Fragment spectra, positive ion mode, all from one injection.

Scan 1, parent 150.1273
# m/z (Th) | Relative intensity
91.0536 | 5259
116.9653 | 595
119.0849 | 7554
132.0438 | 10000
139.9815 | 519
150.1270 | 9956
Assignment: The ion is C10H16N+. Class: Benzene and substituted derivatives. RT = 1.5 min.
Peak assignments: 150.1270: precursor; 119.0849: C9H11+ (loss of CH5N); 91.0536: C7H7+ (loss of C3H9N)

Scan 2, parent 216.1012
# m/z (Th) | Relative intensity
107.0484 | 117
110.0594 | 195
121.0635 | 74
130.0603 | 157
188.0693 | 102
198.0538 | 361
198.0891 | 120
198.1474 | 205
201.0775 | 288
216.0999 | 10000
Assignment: The ion is C13H14NO2+. RT = 2.3 min

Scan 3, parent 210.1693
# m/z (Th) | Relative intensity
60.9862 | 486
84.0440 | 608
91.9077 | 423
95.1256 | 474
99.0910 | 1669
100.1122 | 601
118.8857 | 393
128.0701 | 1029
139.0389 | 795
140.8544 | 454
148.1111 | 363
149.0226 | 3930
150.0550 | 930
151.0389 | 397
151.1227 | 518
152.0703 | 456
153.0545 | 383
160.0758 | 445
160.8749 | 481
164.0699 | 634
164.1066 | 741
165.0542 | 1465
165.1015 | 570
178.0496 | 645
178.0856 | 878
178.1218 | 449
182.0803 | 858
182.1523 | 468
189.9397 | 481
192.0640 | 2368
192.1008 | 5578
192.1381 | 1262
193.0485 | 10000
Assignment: Low-mass fragments fit 151.1227 C9H15N2+, 99.0910 C5H11N2+. No confident formula. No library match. RT = 1.7 min

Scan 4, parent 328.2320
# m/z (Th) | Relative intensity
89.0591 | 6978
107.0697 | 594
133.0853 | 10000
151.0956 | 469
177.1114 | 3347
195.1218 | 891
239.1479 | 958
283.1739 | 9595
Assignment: [M+NH4]+ of C14H30O7; best candidate, uncertain: CCOCCOCCOCCOCCOCCOCCO. Class: Organooxygen compounds. RT = 2.5 min.
Peak assignments: 283.1739: C12H27O7+ (loss of C2H7N); 239.1479: C10H23O6+ (loss of C4H11NO); 195.1218: C8H19O5+ (loss of C6H15NO2); 177.1114: C8H17O4+ (loss of C6H17NO3); 151.0956: C6H15O4+ (loss of C8H19NO3); 133.0853: C6H13O3+ (loss of C8H21NO4); 107.0697: C4H11O3+; 89.0591: C4H9O2+
Chance of each structure for C14H30O7 [M+NH4]+: CCOCCOCCOCCOCCOCCOCCO: 0.63; other: 0.37

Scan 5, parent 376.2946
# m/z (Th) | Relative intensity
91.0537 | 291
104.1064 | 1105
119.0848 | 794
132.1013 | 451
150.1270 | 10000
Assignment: C22H38N3O2+; most likely C22H37N3O2 as [M+H]+. No structure assigned. RT = 2.3 min.
Peak assignments: 150.1270: C10H16N+; 132.1013: C6H14NO2+; 119.0848: C9H11+; 104.1064: C5H14NO+

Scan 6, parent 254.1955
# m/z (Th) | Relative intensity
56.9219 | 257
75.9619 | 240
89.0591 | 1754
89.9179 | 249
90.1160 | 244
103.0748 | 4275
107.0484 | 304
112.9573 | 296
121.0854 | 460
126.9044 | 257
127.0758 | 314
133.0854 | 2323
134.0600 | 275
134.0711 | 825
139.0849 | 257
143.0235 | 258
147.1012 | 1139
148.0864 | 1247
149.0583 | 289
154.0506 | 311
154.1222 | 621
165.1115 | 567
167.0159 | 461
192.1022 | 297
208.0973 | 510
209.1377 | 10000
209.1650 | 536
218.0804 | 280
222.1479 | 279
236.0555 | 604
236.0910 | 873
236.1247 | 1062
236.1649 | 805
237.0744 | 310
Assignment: C11H28NO5+; most likely C11H24O5 as [M+NH4]+. No structure assigned. Class: Organooxygen compounds. RT = 2.4 min.
Peak assignments: 209.1377: C9H21O5+ (loss of C2H7N); 165.1115: C7H17O4+ (loss of C4H11NO); 154.1222: C9H16NO+ (loss of C2H12O4); 133.0854: C6H13O3+ (loss of C5H15NO2); 121.0854: C5H13O3+ (loss of C6H15NO2); 103.0748: C5H11O2+ (loss of C6H17NO3); 89.0591: C4H9O2+ (loss of C7H19NO3)
Chance of each structure for C11H24O5 [M+NH4]+: 1-[2-[2-(2-ethoxyethoxy)ethoxy]ethoxy]-2-methoxyethane, CCOCCOCCOCCOCCOC: 0.15; other: 0.85

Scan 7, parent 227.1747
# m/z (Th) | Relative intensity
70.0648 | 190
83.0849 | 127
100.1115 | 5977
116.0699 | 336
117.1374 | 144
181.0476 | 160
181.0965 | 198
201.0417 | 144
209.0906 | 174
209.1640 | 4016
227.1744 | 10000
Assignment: [M+H]+ of C12H22N2O2; best candidate, uncertain: 1,8-diazacyclotetradecane-2,7-dione, O=C1CCCCC(=O)NCCCCCCN1. RT = 1.4 min.
Peak assignments: 227.1744: precursor; 209.1640: C12H21N2O+ (loss of H2O); 116.0699: C5H10NO2+ (loss of C7H13N); 100.1115: C6H14N+ (loss of C6H9NO2)
Chance of each structure for C12H22N2O2 [M+H]+: 1,8-diazacyclotetradecane-2,7-dione, O=C1CCCCC(=O)NCCCCCCN1: 0.62; other: 0.38

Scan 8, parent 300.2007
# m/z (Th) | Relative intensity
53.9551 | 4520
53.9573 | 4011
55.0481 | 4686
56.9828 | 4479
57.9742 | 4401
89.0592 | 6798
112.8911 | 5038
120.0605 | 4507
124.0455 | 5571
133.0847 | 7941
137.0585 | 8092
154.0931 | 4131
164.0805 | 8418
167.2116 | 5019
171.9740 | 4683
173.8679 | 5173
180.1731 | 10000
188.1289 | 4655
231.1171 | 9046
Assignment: Tentative composition C12H30NO7+. This scan alone may not settle the call. RT = 2.7 min

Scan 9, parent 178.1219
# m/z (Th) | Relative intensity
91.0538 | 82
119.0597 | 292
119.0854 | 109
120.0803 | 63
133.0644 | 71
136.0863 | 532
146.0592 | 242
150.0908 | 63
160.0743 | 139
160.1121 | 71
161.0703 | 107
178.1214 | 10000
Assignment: Tentative composition C11H16NO+. RT = 1.7 min

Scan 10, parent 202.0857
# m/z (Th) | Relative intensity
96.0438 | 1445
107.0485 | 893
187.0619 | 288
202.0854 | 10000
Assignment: Tentative composition C12H12NO2+. RT = 2.3 min.
Peak assignments: 202.0854: precursor; 187.0619: C11H9NO2+•; 107.0485: C7H7O+ (loss of C5H5NO); 96.0438: C5H6NO+ (loss of C7H6O)
Chance of each structure for C12H11NO2 [M+H]+: 1-[(4-hydroxyphenyl)methyl]pyrrole-2-carbaldehyde, O=Cc1cccn1Cc1ccc(O)cc1: 0.06; 4-(pyridin-3-yloxymethyl)phenol, Oc1ccc(COc2cccnc2)cc1: 0.06; 1-[(4-hydroxyphenyl)methyl]pyridin-4-one, O=c1ccn(Cc2ccc(O)cc2)cc1: 0.03; other: 0.85

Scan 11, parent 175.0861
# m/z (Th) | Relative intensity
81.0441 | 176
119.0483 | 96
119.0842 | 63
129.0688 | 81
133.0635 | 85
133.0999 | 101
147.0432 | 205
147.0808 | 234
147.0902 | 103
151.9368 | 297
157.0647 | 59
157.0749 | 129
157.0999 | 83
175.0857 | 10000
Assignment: The ion is C10H11N2O+. This scan alone may not settle the call. RT = 1.4 min

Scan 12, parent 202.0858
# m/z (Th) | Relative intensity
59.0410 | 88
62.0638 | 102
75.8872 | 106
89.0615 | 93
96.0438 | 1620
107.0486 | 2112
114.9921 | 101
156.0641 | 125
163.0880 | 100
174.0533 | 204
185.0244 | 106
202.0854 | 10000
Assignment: Tentative composition C12H12NO2+. Possibly formed in the source. RT = 1.2 min.
Peak assignments: 202.0854: precursor; 107.0486: C7H7O+ (loss of C5H5NO); 96.0438: C5H6NO+ (loss of C7H6O)

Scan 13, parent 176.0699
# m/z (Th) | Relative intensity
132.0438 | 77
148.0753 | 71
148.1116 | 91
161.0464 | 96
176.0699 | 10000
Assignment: C10H10NO2+; most likely C10H9NO2 as [M+H]+. No structure assigned. RT = 1.8 min.
Peak assignments: 176.0699: precursor; 161.0464: C9H7NO2+•; 148.0753: C9H10NO+ (loss of CO); 132.0438: C8H6NO+ (loss of C2H4O)
Chance of each structure for C10H9NO2 [M+H]+: 4-Hydroxy-1-methyl-2-quinolone, Cn1c(=O)cc(O)c2ccccc21: 0.10; 4-Methoxy-1H-quinolin-2-one, COc1cc(O)nc2ccccc12: 0.03; other: 0.87

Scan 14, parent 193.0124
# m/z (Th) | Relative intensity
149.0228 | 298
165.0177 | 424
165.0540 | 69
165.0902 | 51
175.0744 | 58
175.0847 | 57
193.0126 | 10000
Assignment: C9H5O5+; most likely C9H4O5 as [M+H]+. No structure assigned. RT = 1.8 min.
Peak assignments: 193.0126: precursor; 165.0177: C8H5O4+ (loss of CO); 149.0228: C8H5O3+ (loss of CO2)
Chance of each structure: Trimellitic anhydride, O=C(O)c1ccc2c(c1)C(=O)OC2=O as [M+H]+: 0.41; 3H-furo[3,4-f][1,2]benzodioxole-5,7-dione, O=C1OC(=O)c2cc3c(cc21)COO3 as [M+H]+: 0.05; Trimesic acid, O=C(O)c1cc(C(=O)O)cc(C(=O)O)c1 as [M+H-H2O]+: 0.05; 1,2,4-Benzenetricarboxylic acid, O=C(O)c1ccc(C(=O)O)c(C(=O)O)c1 as [M+H-H2O]+: 0.04; other: 0.45

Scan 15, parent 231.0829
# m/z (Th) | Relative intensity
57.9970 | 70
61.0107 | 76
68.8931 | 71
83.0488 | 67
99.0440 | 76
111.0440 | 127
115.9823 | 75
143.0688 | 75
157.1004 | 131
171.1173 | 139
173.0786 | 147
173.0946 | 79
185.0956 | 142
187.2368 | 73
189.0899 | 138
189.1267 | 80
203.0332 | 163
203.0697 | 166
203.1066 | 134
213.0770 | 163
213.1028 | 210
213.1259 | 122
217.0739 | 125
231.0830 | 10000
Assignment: Tentative composition C8H16NaO6+. This scan alone may not settle the call. RT = 1.7 min

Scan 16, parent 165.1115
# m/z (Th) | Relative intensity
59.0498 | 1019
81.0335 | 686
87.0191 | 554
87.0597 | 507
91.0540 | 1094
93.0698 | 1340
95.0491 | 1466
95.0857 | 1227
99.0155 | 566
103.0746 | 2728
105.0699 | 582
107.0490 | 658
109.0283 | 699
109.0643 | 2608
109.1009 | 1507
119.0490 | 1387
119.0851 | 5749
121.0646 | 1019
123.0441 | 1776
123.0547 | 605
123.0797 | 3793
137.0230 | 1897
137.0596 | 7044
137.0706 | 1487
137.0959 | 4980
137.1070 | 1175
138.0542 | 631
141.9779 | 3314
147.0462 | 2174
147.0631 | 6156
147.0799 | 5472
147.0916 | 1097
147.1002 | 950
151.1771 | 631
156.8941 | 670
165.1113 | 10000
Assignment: The ion is C7H17O4+. This scan alone may not settle the call. RT = 1.8 min

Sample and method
Source given for the study: environmental samples
Acquired on: LTQ Orbitrap Elite
Study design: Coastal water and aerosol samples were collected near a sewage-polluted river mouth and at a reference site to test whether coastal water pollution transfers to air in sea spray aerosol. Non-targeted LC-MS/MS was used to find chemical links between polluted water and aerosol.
Material: sea spray aerosol on filter
Data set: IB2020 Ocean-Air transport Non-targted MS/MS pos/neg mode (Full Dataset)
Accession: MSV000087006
